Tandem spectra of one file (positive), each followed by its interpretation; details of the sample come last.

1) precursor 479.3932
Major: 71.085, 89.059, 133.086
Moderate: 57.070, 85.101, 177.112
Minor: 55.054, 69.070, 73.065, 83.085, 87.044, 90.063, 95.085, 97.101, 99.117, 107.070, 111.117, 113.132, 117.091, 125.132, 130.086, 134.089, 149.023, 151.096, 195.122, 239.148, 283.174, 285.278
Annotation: [M+H]+ of C26H54O7; a weak lead is 3,6,9,12,15,18-Hexaoxadotriacontan-1-ol, CCCCCCCCCCCCCCOCCOCCOCCOCCOCCOCCO or something close to it. Eluted at 8.0 min.
Peaks:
  283.174 C12H27O7+
  97.101 C7H13+
  85.101 C6H13+
  73.065 C4H9O+
  71.085 C5H11+
  57.070 C4H9+
Structure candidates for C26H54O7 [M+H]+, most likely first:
  3,6,9,12,15,18-Hexaoxadotriacontan-1-ol, CCCCCCCCCCCCCCOCCOCCOCCOCCOCCOCCO 0.66
  something else 0.34

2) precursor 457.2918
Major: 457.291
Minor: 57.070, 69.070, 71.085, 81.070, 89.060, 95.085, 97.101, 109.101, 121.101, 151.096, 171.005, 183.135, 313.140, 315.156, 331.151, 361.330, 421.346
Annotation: Ion formula probably C26H42NaO5+. This ion alone may not settle the call. Eluted at 8.1 min.
Peaks:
  457.291 C26H42NaO5+ precursor
  331.151 C17H24NaO5+
  315.156 C17H24NaO4+
  313.140 C17H22NaO4+
  183.135 C9H20NaO2+
  151.096 C6H15O4+
  121.101 C9H13+
  109.101 C8H13+
  97.101 C7H13+
  95.085 C7H11+
  81.070 C6H9+
  71.085 C5H11+
  69.070 C5H9+
  57.070 C4H9+

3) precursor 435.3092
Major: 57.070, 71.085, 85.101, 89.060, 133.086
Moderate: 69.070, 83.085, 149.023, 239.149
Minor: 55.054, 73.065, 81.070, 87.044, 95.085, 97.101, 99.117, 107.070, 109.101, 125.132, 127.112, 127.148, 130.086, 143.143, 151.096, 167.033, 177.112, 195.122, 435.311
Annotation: Ion formula probably C24H44NaO5+. This scan alone may not settle the call. Eluted at 8.1 min.
Peaks:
  435.311 C24H44NaO5+ precursor
  151.096 C6H15O4+
  127.112 C8H15O+
  97.101 C7H13+
  85.101 C6H13+
  83.085 C6H11+
  71.085 C5H11+
  69.070 C5H9+
  57.070 C4H9+

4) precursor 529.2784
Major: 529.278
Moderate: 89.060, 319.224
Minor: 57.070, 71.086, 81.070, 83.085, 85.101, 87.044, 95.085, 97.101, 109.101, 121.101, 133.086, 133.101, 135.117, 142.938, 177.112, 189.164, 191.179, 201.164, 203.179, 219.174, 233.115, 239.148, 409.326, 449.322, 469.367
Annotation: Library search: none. Formula: undetermined. Fragments with one fitting formula: 135.117 C10H15+, 133.101 C10H13+, 133.086 C6H13O3+, 121.101 C9H13+, 109.101 C8H13+, 97.101 C7H13+, 95.085 C7H11+, 89.060 C4H9O2+, 87.044 C4H7O2+, 85.101 C6H13+, 83.085 C6H11+, 81.070 C6H9+, 71.086 C5H11+, 57.070 C4H9+. Possible markers: 133.086 (polyethylene glycol unit), 89.060 (polyethylene glycol unit). Eluted at 8.1 min.

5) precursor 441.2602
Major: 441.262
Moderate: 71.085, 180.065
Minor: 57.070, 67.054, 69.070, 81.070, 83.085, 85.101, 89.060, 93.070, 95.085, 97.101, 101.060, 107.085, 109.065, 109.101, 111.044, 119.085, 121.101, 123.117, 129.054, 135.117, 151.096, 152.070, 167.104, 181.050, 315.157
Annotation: Ion formula probably C22H42KO6+. This ion alone may not settle the call. Eluted at 8.1 min.
Peaks:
  441.262 C22H42KO6+ precursor
  315.157 C14H28KO5+
  151.096 C6H15O4+
  135.117 C10H15+
  129.054 C6H9O3+
  123.117 C9H15+
  121.101 C9H13+
  119.085 C9H11+
  111.044 C6H7O2+
  109.101 C8H13+
  109.065 C7H9O+
  107.085 C8H11+
  101.060 C5H9O2+
  97.101 C7H13+
  95.085 C7H11+
  93.070 C7H9+
  85.101 C6H13+
  83.085 C6H11+
  81.070 C6H9+
  71.085 C5H11+
  69.070 C5H9+
  67.054 C5H7+
  57.070 C4H9+

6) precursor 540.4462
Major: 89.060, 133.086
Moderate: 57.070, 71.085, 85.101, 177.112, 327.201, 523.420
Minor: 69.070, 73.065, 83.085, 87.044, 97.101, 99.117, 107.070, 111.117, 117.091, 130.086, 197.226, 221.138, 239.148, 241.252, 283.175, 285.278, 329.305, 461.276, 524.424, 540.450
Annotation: [M+NH4]+ of C28H58O8; a weak lead is CCCCCCCCCCCCCCOCCOCCOCCOCCOCCOCCOCCO or something close to it. Likely class: Organooxygen compounds. Eluted at 8.1 min.
Peaks:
  540.450 C28H62NO8+ precursor
  523.420 C28H59O8+ loss of NH3
  327.201 C14H31O8+
  285.278 C18H37O2+
  117.091 C6H13O2+
  97.101 C7H13+
  85.101 C6H13+
  73.065 C4H9O+
  71.085 C5H11+
  57.070 C4H9+
Structure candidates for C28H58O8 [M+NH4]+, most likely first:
  CCCCCCCCCCCCCCOCCOCCOCCOCCOCCOCCOCCO 0.53
  something else 0.47

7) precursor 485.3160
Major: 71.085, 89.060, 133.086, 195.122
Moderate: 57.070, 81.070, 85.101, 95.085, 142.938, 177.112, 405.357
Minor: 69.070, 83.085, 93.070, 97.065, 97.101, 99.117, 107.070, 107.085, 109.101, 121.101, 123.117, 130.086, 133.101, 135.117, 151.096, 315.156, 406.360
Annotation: Ion formula probably C23H49O8S+. Eluted at 8.1 min.
Peaks:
  405.357 C23H49O5+ loss of SO3
  195.122 C8H19O5+
  177.112 C8H17O4+
  151.096 C6H15O4+
  135.117 C10H15+
  133.101 C10H13+
  133.086 C6H13O3+
  123.117 C9H15+
  121.101 C9H13+
  109.101 C8H13+
  107.085 C8H11+
  107.070 C4H11O3+
  99.117 C7H15+
  97.101 C7H13+
  97.065 C6H9O+
  95.085 C7H11+
  93.070 C7H9+
  89.060 C4H9O2+
  85.101 C6H13+
  83.085 C6H11+
  81.070 C6H9+
  71.085 C5H11+
  69.070 C5H9+
  57.070 C4H9+
Structure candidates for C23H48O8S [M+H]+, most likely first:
  CCCCCCCCCCCCCCCOCCOCCOCCOCCOS(=O)(=O)O 0.40
  something else 0.60

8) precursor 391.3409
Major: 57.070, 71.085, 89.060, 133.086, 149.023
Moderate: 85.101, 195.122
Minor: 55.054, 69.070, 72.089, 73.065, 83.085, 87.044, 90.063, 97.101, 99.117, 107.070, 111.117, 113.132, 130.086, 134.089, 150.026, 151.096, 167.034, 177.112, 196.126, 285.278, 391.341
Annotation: [M+H]+ of C22H46O5; a weak lead is 2-[2-[2-(2-tetradecoxyethoxy)ethoxy]ethoxy]ethanol, CCCCCCCCCCCCCCOCCOCCOCCOCCO or something close to it. Likely class: Organooxygen compounds. Eluted at 8.1 min.
Peaks:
  391.341 C22H47O5+ precursor
  195.122 C8H19O5+
  151.096 C6H15O4+
  107.070 C4H11O3+
  85.101 C6H13+
  71.085 C5H11+
  57.070 C4H9+
Structure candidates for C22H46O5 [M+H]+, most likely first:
  2-[2-[2-(2-tetradecoxyethoxy)ethoxy]ethoxy]ethanol, CCCCCCCCCCCCCCOCCOCCOCCOCCO 0.64
  something else 0.36

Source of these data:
Source given for the study: built environment
Mass spectrometer: Q Exactive
Material: wood surface swab
Extract: 50% ethanol
Method: C18 positive ESI Q Exactive Plus
Setting: teaching building
Surface location: couch_Rarmrest
Dataset: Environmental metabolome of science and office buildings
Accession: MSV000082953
